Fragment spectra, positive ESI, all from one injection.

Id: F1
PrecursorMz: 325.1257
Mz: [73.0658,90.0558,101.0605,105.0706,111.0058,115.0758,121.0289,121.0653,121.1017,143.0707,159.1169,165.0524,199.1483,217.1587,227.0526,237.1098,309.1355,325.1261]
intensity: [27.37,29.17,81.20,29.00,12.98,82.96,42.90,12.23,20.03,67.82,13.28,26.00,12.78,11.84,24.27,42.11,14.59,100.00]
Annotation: Fragments: 121.0289 C7H5O2+, 115.0758 C6H11O2+, 101.0605 C5H9O2+. Likely formula C14H22O7 ([M+Na]+, ion C14H22NaO7+). tR 505 s.

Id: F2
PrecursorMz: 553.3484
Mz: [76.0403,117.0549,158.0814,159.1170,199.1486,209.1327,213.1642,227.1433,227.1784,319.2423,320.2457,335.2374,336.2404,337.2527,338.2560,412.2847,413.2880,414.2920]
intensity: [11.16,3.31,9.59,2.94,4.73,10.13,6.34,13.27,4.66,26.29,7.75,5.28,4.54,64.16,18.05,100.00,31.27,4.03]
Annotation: Ion formula probably C29H49N2O8+. tR 507 s.

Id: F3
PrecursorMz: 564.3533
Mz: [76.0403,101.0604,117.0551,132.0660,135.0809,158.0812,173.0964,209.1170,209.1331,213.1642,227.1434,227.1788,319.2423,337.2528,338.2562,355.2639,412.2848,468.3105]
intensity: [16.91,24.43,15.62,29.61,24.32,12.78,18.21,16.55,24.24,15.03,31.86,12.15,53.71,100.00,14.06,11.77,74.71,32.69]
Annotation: Ion formula probably C31H50NO8+. tR 504 s.

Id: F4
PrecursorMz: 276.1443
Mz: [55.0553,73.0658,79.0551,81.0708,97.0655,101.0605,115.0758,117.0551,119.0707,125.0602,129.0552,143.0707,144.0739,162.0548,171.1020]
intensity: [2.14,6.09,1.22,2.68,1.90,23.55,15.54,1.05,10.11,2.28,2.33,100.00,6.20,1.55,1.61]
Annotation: Likely formula C12H18O6 ([M+NH4]+, ion C12H22NO6+). A better scan would help confirm this. tR 505 s.

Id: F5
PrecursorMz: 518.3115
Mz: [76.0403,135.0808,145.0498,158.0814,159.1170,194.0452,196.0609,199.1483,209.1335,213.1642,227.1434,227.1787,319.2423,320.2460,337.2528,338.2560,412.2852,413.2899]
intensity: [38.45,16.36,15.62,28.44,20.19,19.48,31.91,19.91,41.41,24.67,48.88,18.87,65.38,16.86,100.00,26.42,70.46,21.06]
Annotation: Tentative formulas, best first: C29H44NO7+, score 0.68. If C29H44NO7+: fragments: 412.2852 C26H38NO3+, 337.2528 C24H33O+. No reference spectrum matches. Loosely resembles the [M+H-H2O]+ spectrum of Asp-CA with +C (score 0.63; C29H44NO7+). tR 504 s.

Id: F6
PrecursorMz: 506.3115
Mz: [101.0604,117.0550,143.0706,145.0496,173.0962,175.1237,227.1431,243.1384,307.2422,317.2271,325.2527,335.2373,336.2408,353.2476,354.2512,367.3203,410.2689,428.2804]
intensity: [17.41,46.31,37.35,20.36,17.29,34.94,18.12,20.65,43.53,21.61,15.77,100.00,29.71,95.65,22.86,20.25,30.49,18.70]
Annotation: Likely formula C28H43NO7 ([M+H]+, ion C28H44NO7+). Class: Steroids and steroid derivatives. A better scan would help confirm this. tR 506 s.

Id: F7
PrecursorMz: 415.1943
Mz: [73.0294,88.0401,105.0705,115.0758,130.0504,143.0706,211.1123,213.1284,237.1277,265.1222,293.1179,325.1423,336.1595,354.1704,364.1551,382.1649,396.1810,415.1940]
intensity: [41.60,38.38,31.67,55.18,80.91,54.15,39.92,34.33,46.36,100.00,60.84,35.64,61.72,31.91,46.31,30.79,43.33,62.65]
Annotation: Ion formula probably C23H28NO6+. The selected precursor is its M+1 isotope peak. tR 505 s.

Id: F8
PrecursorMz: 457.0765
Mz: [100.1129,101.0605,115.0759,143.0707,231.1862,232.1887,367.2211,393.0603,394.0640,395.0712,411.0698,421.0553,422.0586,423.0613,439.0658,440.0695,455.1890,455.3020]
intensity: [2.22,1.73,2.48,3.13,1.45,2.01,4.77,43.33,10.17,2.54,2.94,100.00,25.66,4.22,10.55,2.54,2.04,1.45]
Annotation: Ion formula probably C22H17O11+. tR 506 s.

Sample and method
Source: Fusarium fujikuroi
Mass spectrometer: Q Exactive
Treatment: conditioned medium of R. solanacearum GMI1000 (ralsolamycin producer)
Material: culture extract
Medium: high-nitrogen ICI medium (60 mM NH4NO3)
Project: Fusarium
Keywords: Co-Culture 10% ICI 100% ICI
